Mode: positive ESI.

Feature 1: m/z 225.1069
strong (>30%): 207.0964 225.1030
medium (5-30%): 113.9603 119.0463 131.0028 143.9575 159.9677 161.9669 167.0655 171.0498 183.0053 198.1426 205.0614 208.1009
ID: Losses from the precursor: H2O to 207.0964. No confident formula. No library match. tR 80 s.

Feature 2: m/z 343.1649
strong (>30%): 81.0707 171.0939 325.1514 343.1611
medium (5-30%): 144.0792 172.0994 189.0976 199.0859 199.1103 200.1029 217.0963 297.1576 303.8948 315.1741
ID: C19H23N2O4+; most likely C19H22N2O4 as [M+H]+. No structure assigned. tR 116 s.

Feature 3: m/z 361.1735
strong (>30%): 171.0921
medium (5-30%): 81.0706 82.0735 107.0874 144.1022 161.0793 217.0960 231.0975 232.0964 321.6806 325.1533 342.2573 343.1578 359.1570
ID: Losses from the precursor: 2 H2O to 325.1533. Small ions: 144.1022 C7H14NO2+, 81.0706 C6H9+. No confident formula. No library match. tR 116 s.

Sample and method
Source: Homo sapiens
Acquired on: maXis
Study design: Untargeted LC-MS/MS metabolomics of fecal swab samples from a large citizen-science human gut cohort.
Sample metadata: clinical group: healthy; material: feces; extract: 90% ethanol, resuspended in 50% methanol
Dataset: AmericanGut3K dataset
